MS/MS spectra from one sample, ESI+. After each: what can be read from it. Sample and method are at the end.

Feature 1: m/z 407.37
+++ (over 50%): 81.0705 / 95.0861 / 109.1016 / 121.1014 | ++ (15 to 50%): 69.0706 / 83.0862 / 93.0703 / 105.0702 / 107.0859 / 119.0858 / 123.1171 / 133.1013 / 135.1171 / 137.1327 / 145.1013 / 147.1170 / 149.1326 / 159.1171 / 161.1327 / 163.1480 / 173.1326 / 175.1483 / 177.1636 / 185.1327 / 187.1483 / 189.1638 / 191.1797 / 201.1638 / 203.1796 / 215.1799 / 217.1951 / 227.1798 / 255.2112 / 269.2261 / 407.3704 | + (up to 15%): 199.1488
Small ions: 163.1480 C12H19+, 137.1327 C10H17+, 119.0858 C9H11+, 109.1016 C8H13+, 107.0859 C8H11+, 105.0702 C8H9+, 95.0861 C7H11+, 93.0703 C7H9+, 83.0862 C6H11+, 81.0705 C6H9+, 69.0706 C5H9+. No formula scored well. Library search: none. It comes off at 7.7 min.

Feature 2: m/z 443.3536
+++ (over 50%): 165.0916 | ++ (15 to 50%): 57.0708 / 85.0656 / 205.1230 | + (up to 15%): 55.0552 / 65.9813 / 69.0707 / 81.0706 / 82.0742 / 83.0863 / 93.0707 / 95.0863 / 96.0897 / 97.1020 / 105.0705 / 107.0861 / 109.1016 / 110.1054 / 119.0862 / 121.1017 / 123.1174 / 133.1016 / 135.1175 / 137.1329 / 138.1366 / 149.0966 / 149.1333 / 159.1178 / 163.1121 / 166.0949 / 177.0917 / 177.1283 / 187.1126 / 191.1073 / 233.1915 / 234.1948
Small ions: 163.1121 C11H15O+, 149.0966 C10H13O+, 137.1329 C10H17+, 109.1016 C8H13+, 95.0863 C7H11+, 85.0656 C5H9O+, 83.0863 C6H11+, 81.0706 C6H9+, 69.0707 C5H9+, 57.0708 C4H9+. No formula scored well. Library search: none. It comes off at 7.7 min.

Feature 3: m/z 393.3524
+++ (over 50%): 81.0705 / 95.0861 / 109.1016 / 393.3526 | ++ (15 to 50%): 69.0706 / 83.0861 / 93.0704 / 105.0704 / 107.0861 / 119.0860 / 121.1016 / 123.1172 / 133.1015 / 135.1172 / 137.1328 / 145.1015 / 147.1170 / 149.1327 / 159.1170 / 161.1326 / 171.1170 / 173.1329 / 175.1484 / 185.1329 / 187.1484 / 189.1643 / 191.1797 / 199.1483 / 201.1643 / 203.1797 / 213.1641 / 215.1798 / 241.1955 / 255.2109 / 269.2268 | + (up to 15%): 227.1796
Small ions: 171.1170 C13H15+, 137.1328 C10H17+, 119.0860 C9H11+, 109.1016 C8H13+, 107.0861 C8H11+, 105.0704 C8H9+, 95.0861 C7H11+, 93.0704 C7H9+, 83.0861 C6H11+, 81.0705 C6H9+, 69.0706 C5H9+. No formula scored well. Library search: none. It comes off at 7.7 min.

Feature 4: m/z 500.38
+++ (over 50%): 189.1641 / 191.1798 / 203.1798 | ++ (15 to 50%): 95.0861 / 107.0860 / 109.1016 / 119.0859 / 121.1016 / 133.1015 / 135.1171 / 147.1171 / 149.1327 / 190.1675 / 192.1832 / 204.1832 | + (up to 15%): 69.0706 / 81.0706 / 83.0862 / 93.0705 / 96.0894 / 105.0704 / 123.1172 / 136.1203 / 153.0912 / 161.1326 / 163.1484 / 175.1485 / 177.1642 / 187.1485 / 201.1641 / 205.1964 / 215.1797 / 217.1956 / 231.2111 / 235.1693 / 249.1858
Best ion formula, uncertain: C32H51O4+. What was isolated is the M+1 isotope of that ion. It comes off at 7.7 min.

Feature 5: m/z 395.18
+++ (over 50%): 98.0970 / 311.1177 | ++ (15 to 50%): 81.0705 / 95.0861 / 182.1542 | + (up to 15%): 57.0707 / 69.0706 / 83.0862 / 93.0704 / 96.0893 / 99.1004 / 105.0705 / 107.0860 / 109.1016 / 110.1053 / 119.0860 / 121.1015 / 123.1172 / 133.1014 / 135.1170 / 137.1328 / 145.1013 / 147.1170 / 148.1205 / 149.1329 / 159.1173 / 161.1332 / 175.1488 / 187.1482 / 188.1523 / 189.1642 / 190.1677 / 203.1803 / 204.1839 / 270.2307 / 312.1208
Small ions: 137.1328 C10H17+, 119.0860 C9H11+, 109.1016 C8H13+, 107.0860 C8H11+, 98.0970 C6H12N+, 95.0861 C7H11+, 93.0704 C7H9+, 81.0705 C6H9+, 69.0706 C5H9+, 57.0707 C4H9+. No formula scored well. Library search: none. It comes off at 7.7 min.

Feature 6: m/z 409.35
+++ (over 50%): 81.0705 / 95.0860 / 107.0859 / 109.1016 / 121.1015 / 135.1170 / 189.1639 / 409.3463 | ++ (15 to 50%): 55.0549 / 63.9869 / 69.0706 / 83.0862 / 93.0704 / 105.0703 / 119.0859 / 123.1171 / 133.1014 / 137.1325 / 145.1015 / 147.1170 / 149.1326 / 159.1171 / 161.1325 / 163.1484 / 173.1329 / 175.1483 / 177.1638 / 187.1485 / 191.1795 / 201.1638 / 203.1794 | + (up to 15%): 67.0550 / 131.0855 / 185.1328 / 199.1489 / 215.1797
Small ions: 163.1484 C12H19+, 137.1325 C10H17+, 131.0855 C10H11+, 119.0859 C9H11+, 109.1016 C8H13+, 107.0859 C8H11+, 105.0703 C8H9+, 95.0860 C7H11+, 93.0704 C7H9+, 83.0862 C6H11+, 81.0705 C6H9+, 69.0706 C5H9+, 67.0550 C5H7+, 55.0549 C4H7+. No formula scored well. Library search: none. It comes off at 7.6 min.

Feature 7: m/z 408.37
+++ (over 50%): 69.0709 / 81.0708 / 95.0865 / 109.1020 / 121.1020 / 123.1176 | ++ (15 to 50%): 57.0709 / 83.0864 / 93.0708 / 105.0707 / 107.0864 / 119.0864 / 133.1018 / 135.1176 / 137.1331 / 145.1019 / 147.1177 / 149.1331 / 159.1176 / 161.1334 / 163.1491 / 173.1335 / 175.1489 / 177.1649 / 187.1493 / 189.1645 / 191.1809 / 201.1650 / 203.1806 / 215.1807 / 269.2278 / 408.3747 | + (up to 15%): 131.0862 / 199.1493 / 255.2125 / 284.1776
Best ion formula, uncertain: C30H47+. What was isolated is the M+1 isotope of that ion. It comes off at 7.7 min.

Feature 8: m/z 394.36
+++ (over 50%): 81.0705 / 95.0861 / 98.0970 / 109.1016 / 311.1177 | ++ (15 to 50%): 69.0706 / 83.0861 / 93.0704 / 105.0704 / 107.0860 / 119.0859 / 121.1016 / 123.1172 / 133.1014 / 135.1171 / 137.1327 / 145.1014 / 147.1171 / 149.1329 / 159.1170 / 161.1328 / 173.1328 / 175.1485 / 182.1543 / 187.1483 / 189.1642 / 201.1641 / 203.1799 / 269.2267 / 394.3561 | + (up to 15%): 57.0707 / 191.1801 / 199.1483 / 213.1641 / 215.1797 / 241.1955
Small ions: 137.1327 C10H17+, 119.0859 C9H11+, 109.1016 C8H13+, 107.0860 C8H11+, 105.0704 C8H9+, 98.0970 C6H12N+, 95.0861 C7H11+, 93.0704 C7H9+, 83.0861 C6H11+, 81.0705 C6H9+, 69.0706 C5H9+, 57.0707 C4H9+. No formula scored well. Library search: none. It comes off at 7.7 min.

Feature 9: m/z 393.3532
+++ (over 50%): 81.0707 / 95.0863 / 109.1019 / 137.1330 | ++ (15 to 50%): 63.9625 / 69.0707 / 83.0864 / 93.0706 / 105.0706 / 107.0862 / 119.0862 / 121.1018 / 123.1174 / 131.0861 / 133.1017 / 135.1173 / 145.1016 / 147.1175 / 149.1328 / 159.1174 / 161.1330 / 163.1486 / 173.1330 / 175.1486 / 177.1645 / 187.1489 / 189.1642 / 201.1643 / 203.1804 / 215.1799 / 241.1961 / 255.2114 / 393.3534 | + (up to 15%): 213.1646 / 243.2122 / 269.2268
Small ions: 163.1486 C12H19+, 137.1330 C10H17+, 131.0861 C10H11+, 119.0862 C9H11+, 109.1019 C8H13+, 107.0862 C8H11+, 105.0706 C8H9+, 95.0863 C7H11+, 93.0706 C7H9+, 83.0864 C6H11+, 81.0707 C6H9+, 69.0707 C5H9+. No formula scored well. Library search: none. It comes off at 7.7 min.

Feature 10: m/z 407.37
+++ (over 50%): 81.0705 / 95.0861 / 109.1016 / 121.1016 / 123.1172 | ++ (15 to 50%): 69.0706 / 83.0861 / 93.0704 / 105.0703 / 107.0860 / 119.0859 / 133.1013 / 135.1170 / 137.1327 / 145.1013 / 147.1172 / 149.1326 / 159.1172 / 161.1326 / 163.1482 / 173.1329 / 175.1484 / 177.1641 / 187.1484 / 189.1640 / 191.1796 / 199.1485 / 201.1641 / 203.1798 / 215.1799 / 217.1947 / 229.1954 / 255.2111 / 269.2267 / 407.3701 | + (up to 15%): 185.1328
Small ions: 163.1482 C12H19+, 137.1327 C10H17+, 119.0859 C9H11+, 109.1016 C8H13+, 107.0860 C8H11+, 105.0703 C8H9+, 95.0861 C7H11+, 93.0704 C7H9+, 83.0861 C6H11+, 81.0705 C6H9+, 69.0706 C5H9+. No formula scored well. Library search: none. It comes off at 7.7 min.

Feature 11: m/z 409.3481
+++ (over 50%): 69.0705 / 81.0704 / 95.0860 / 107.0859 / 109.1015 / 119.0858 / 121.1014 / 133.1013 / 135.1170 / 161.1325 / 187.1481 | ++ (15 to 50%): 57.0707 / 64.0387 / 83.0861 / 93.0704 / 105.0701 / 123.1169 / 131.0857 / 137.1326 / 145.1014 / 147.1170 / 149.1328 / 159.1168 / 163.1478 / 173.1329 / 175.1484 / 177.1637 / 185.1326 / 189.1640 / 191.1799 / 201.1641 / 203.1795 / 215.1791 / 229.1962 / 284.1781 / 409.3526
Small ions: 163.1478 C12H19+, 137.1326 C10H17+, 131.0857 C10H11+, 119.0858 C9H11+, 109.1015 C8H13+, 107.0859 C8H11+, 105.0701 C8H9+, 95.0860 C7H11+, 93.0704 C7H9+, 83.0861 C6H11+, 81.0704 C6H9+, 69.0705 C5H9+, 57.0707 C4H9+. No formula scored well. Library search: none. It comes off at 7.7 min.

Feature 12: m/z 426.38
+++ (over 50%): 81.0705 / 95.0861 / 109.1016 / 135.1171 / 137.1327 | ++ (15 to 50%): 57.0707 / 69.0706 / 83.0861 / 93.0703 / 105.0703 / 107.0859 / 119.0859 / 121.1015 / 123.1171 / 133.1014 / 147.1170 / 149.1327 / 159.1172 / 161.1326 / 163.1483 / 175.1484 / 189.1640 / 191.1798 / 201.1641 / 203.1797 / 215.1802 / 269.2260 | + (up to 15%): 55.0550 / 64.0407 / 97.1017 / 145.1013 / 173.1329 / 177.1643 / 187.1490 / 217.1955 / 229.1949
Small ions: 163.1483 C12H19+, 137.1327 C10H17+, 119.0859 C9H11+, 109.1016 C8H13+, 107.0859 C8H11+, 105.0703 C8H9+, 97.1017 C7H13+, 95.0861 C7H11+, 93.0703 C7H9+, 83.0861 C6H11+, 81.0705 C6H9+, 69.0706 C5H9+, 57.0707 C4H9+, 55.0550 C4H7+. No formula scored well. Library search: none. It comes off at 7.7 min.

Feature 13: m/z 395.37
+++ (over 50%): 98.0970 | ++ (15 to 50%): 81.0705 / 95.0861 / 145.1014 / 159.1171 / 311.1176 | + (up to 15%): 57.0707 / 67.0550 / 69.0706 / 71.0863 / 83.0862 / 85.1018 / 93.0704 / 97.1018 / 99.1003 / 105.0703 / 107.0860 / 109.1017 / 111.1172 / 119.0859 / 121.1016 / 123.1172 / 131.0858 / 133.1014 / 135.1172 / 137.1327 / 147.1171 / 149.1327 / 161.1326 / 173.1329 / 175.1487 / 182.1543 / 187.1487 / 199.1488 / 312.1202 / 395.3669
Small ions: 119.0859 C9H11+, 109.1017 C8H13+, 107.0860 C8H11+, 105.0703 C8H9+, 98.0970 C6H12N+, 97.1018 C7H13+, 95.0861 C7H11+, 93.0704 C7H9+, 83.0862 C6H11+, 81.0705 C6H9+, 71.0863 C5H11+, 69.0706 C5H9+, 57.0707 C4H9+. No formula scored well. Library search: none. It comes off at 7.7 min.

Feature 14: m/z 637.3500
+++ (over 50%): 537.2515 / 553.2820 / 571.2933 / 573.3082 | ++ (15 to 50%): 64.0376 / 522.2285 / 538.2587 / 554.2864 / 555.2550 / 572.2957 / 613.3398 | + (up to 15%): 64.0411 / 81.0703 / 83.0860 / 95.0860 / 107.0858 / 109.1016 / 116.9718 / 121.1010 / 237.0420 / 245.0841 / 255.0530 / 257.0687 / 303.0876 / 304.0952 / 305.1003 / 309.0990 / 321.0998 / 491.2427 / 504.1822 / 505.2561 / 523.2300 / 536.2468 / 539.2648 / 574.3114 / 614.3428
Small ions: 95.0860 C7H11+, 81.0703 C6H9+. No formula scored well. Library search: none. It comes off at 7.7 min.

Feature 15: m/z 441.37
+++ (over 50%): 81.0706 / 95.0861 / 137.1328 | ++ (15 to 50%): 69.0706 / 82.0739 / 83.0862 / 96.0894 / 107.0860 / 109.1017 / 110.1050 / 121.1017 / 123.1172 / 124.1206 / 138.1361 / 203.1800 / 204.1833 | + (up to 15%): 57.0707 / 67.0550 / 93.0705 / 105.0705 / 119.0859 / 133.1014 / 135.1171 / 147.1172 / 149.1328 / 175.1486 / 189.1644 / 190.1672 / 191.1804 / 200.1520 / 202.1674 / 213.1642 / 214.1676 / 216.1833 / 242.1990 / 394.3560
Small ions: 137.1328 C10H17+, 119.0859 C9H11+, 109.1017 C8H13+, 107.0860 C8H11+, 105.0705 C8H9+, 95.0861 C7H11+, 93.0705 C7H9+, 83.0862 C6H11+, 81.0706 C6H9+, 69.0706 C5H9+, 67.0550 C5H7+, 57.0707 C4H9+. No formula scored well. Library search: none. It comes off at 7.7 min.

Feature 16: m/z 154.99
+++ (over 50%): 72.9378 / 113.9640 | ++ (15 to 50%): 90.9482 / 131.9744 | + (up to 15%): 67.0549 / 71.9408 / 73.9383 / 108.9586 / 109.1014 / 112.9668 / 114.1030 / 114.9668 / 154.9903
Likely inorganic or metal-containing ion. It comes off at 7.7 min.

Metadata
Species: Euphorbiaceae
Mass spectrometer: Q-Exactive Plus
Preparation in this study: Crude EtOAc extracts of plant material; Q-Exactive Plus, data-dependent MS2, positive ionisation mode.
Sample metadata: extract: ethyl acetate; material: plant crude extract; setting: New Caledonia; method: Q-Exactive Plus, ddMS2, positive mode
Data set: New Caledonian Euphorbiaceae part1
